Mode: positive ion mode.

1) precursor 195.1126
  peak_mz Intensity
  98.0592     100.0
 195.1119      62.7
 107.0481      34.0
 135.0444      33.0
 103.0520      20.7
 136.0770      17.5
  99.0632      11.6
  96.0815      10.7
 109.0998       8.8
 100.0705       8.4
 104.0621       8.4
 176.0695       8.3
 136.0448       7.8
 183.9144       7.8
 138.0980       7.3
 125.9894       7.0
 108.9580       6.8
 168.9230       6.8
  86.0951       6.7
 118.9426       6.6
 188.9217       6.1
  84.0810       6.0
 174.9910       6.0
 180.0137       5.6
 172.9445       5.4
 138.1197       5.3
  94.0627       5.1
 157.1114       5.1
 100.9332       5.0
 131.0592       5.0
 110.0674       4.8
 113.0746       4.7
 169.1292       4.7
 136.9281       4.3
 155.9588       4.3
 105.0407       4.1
Best ion formula, uncertain: C10H15N2O2+. Estimated probability 0.88. Retention 2.1 min.
Peak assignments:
84.0810 C5H10N+
96.0815 C6H10N+ loss of C4H5NO2
98.0592 C5H8NO+ loss of C5H7NO
135.0444 C8H7O2+ loss of C2H8N2
195.1119 C10H15N2O2+ precursor

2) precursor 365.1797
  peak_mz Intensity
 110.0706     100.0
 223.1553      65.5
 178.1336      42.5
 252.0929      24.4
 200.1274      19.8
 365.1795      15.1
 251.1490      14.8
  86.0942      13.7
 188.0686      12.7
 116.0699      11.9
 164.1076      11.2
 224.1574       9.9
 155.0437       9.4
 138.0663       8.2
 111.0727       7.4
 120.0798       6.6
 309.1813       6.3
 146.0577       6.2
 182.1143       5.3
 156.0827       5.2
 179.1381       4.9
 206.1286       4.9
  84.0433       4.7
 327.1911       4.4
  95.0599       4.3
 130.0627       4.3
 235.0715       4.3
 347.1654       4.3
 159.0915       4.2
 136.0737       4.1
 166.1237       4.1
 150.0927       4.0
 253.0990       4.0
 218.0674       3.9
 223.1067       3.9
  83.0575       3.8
By mass alone: 164.1076 C10H14NO+, 116.0699 C5H10NO2+, 110.0706 C5H8N3+. Often a marker: 110.0706 (histidine immonium); isomers are possible. Retention 2.2 min.

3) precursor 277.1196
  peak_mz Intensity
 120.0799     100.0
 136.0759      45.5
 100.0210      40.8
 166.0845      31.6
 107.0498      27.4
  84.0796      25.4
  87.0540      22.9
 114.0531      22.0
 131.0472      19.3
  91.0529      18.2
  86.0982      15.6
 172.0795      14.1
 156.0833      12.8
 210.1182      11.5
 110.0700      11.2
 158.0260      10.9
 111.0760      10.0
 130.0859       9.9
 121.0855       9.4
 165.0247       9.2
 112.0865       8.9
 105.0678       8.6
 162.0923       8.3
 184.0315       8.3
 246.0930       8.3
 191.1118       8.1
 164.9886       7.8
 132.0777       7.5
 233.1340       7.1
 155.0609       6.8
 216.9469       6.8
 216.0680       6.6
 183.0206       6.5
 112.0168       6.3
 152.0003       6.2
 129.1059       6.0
Best ion formula, uncertain: C14H17N2O4+. A better scan would help confirm this. Retention 2.1 min.

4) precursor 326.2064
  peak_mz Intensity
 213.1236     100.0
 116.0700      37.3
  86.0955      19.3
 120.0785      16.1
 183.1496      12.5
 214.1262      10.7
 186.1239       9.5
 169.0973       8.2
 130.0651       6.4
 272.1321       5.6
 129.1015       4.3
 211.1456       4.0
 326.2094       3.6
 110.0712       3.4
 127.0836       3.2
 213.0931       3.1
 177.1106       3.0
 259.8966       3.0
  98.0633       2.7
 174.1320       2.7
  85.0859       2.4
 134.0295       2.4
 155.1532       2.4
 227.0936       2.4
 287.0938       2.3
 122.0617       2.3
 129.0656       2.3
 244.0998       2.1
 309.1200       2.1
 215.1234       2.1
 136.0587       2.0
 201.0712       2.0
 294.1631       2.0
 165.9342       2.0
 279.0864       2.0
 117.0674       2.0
[M+H]+ of C16H27N3O4; a weak lead is Ile-Pro-Pro, CCC(C)C(N)C(=O)N1CCCC1C(=O)N1CCCC1C(=O)O or something close to it. Estimated probability 0.51. Retention 2.1 min.
Structure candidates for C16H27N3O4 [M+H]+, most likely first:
Leu-Pro-Pro, CC(C)CC(N)C(=O)N1CCCC1C(=O)N1CCCC1C(=O)O, p=0.30
Ile-Pro-Pro, CCC(C)C(N)C(=O)N1CCCC1C(=O)N1CCCC1C(=O)O, p=0.30
other, p=0.40
Peak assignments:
86.0955 C5H12N+
116.0700 C5H10NO2+
129.1015 C6H13N2O+
130.0651 C9H8N+
169.0973 C8H13N2O2+
183.1496 C10H19N2O+
186.1239 C8H16N3O2+
213.1236 C10H17N2O3+
326.2094 C16H28N3O4+ precursor

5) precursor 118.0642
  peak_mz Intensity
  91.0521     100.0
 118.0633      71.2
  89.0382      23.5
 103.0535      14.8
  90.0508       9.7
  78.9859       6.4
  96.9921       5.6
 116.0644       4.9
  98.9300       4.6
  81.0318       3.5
By mass alone: 103.0535 C8H7+, 89.0382 C7H5+. Retention 2.0 min.

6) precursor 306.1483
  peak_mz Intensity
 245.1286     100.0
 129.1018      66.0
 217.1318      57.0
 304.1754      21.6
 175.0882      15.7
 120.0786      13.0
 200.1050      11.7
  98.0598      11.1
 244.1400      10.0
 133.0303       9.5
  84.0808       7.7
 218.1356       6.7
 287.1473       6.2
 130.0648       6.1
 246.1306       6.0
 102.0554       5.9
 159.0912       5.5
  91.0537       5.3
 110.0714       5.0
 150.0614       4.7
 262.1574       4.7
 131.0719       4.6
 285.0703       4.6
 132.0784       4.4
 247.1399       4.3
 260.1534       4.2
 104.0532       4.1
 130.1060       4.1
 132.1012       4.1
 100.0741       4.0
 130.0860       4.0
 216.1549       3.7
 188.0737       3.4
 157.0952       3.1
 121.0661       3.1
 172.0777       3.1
C12H24N3O4S+; most likely C12H23N3O4S as [M+H]+. No structure assigned. A better scan would help confirm this. Estimated probability 0.74. Retention 2.0 min.
Structure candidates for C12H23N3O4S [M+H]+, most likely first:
Gly-Val-Met, CSCCC(NC(=O)C(NC(=O)CN)C(C)C)C(=O)O, p=0.12
Val-Gly-Met, CSCCC(NC(=O)CNC(=O)C(N)C(C)C)C(=O)O, p=0.09
other, p=0.79
Peak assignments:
84.0808 C5H10N+
91.0537 C7H7+
98.0598 C5H8NO+
102.0554 C4H8NO2+
104.0532 C4H10NS+
110.0714 C5H8N3+
129.1018 C6H13N2O+
130.0648 C9H8N+
132.1012 C6H14NO2+
159.0912 C10H11N2+
262.1574 C11H24N3O2S+ loss of CO2

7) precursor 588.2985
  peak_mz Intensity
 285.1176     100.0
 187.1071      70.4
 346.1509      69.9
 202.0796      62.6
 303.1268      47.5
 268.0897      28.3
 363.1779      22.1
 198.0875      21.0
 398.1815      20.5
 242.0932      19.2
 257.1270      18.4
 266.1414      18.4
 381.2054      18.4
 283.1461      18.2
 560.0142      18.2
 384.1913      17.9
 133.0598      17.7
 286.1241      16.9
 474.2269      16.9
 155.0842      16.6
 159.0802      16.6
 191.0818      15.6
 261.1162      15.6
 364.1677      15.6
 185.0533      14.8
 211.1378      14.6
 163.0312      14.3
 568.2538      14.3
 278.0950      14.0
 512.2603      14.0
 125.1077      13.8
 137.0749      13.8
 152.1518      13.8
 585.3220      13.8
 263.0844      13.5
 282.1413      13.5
C24H42N7O10+; most likely C24H41N7O10 as [M+H]+. No structure assigned. A better scan would help confirm this. Estimated probability 0.86. Retention 2.1 min.
Peak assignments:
125.1077 C7H13N2+
159.0802 C11H11O+
187.1071 C8H15N2O3+
191.0818 C10H11N2O2+
198.0875 C8H12N3O3+
242.0932 C13H12N3O2+
268.0897 C6H14N5O7+
282.1413 C8H20N5O6+
346.1509 C15H24NO8+
381.2054 C22H27N3O3+•
384.1913 C21H26N3O4+
398.1815 C19H28NO8+

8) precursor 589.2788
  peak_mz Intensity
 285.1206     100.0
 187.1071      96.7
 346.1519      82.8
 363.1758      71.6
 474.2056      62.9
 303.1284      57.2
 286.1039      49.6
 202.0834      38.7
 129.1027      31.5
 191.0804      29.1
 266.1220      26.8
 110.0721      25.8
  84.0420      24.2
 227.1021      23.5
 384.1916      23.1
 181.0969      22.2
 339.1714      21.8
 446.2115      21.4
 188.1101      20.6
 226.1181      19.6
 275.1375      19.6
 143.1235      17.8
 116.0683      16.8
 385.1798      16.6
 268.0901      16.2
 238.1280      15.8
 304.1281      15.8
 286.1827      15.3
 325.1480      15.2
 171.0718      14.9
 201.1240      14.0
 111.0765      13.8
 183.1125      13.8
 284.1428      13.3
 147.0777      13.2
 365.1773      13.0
By mass alone: 129.1027 C6H13N2O+. Retention 2.2 min.

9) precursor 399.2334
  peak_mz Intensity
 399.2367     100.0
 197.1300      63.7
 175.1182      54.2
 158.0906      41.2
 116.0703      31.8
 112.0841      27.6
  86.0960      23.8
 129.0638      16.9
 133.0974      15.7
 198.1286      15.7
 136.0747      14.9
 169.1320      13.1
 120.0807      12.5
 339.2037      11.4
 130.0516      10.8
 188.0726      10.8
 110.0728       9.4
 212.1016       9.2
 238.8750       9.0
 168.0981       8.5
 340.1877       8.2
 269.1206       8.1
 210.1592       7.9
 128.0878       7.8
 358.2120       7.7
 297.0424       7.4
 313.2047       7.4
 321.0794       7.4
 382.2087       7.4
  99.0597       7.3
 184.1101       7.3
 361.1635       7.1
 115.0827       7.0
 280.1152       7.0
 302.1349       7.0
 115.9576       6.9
Composition C17H31N6O5+; not identified further. A better scan would help confirm this. Estimated probability 0.94. Retention 2.0 min.
Peak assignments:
86.0960 C5H12N+
116.0703 C5H10NO2+
120.0807 C8H10N+
130.0516 C8H6N2+•
133.0974 C5H13N2O2+
168.0981 C4H14N3O4+
175.1182 C6H15N4O2+
198.1286 C14H16N+
210.1592 C11H20N3O+
212.1016 C7H12N6O2+•
280.1152 C12H16N4O4+•
302.1349 C10H18N6O5+•
339.2037 C16H27N4O4+ loss of CH4N2O
340.1877 C16H26N3O5+ loss of CH5N3
382.2087 C17H28N5O5+ loss of NH3
399.2367 C17H31N6O5+ precursor

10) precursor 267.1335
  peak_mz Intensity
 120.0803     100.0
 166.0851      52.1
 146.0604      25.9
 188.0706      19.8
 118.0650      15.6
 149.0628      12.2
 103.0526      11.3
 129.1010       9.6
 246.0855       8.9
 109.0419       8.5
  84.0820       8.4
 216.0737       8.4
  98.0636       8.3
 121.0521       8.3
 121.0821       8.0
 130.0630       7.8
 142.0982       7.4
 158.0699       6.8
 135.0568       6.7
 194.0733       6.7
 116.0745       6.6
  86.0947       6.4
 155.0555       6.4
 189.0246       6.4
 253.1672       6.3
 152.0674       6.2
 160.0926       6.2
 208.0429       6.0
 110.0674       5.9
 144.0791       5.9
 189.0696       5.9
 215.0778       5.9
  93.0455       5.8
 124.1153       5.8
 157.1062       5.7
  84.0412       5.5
Best ion formula, uncertain: C13H19N2O4+. Estimated probability 0.53. Retention 2.0 min.
Peak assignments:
93.0455 C5H5N2+
118.0650 C8H8N+
120.0803 C8H10N+
146.0604 C9H8NO+
188.0706 C11H10NO2+ loss of C2H9NO2

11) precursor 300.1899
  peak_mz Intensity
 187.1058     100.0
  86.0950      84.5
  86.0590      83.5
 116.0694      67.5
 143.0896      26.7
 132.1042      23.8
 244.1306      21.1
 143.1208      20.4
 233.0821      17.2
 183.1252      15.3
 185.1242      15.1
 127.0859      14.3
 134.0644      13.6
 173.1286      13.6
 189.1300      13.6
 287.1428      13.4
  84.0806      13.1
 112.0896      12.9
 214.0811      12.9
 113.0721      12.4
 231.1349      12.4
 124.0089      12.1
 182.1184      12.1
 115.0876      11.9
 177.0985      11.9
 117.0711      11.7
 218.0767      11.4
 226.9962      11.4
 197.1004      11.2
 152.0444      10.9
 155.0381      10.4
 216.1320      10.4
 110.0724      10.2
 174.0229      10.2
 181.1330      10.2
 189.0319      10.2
Best ion formula, uncertain: C14H26N3O4+. A better scan would help confirm this. Retention 2.1 min.

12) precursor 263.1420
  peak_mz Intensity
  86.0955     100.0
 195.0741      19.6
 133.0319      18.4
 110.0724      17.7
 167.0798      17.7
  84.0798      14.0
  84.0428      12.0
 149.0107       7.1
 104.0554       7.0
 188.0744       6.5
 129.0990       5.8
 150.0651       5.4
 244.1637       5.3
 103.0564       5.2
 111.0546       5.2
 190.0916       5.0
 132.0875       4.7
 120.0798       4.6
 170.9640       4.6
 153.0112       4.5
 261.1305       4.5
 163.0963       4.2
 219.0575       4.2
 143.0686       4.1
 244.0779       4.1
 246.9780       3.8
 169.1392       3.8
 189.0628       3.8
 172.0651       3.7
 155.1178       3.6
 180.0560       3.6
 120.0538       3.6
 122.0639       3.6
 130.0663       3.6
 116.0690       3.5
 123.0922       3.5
[M+H]+ of C11H22N2O3S; a weak lead is Leu-met, CSCCC(NC(=O)C(N)CC(C)C)C(=O)O or something close to it. Class: Carboxylic acids and derivatives. Estimated probability 0.58. Retention 2.1 min.
Peak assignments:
86.0955 C5H12N+
111.0546 C5H7N2O+
133.0319 C5H9O2S+
188.0744 C8H14NO2S+ loss of C3H9NO

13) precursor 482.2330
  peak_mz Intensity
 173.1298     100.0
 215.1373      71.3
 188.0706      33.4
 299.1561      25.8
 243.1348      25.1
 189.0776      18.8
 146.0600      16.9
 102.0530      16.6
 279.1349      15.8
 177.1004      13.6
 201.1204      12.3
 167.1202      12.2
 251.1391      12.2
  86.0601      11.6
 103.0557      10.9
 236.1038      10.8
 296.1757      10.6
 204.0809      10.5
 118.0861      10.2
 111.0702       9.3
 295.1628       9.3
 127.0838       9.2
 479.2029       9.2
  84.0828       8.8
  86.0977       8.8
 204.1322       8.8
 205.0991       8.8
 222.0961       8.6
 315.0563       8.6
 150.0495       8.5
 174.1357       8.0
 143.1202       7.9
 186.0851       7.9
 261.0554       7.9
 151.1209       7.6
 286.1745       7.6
By mass alone: 118.0861 C5H12NO2+, 86.0601 C4H8NO+. Retention 2.0 min.

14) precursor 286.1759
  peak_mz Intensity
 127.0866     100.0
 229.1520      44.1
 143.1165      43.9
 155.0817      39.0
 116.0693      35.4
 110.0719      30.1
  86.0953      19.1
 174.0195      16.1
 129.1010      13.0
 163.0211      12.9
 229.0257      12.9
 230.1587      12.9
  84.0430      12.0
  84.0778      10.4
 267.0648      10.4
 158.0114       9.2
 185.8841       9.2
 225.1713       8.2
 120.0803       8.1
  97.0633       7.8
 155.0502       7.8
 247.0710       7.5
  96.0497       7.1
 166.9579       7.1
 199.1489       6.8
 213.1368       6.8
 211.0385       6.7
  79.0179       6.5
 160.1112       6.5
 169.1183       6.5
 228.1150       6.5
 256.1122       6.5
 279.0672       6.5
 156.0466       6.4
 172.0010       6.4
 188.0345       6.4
C13H24N3O4+; most likely C13H23N3O4 as [M+H]+. No structure assigned. Retention 2.1 min.

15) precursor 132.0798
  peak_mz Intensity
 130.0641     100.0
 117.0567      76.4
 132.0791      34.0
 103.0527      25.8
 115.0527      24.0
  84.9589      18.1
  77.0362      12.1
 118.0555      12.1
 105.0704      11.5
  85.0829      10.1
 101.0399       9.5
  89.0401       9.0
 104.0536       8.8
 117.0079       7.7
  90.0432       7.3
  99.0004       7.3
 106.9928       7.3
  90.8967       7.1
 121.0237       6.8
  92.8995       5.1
Mass differences fit NH3 to 115.0527. By mass alone: 105.0704 C8H9+. Retention 1.9 min.

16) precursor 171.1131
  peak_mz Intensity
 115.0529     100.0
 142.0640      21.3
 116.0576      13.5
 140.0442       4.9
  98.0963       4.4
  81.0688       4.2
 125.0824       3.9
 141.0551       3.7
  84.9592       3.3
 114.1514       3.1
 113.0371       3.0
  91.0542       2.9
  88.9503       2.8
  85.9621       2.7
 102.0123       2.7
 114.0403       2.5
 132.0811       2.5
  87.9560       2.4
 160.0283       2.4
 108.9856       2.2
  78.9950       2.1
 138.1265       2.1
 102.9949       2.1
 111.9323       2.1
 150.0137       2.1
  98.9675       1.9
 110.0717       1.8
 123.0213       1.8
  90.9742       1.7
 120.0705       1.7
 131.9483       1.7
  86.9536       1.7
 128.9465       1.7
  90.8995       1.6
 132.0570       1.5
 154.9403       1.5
Best ion formula, uncertain: C8H15N2O2+. Some main peaks are unassigned, so the spectrum may be mixed. Retention 2.0 min.

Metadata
Species: Porphyromonas sp. oral taxon 278
MS platform: maXis
Material: bacterial culture
Extract: methanol
Strain: Porphyromonas sp. W7784
Method: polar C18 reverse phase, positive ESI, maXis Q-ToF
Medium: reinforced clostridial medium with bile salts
Time: 72 h anaerobic incubation
Project: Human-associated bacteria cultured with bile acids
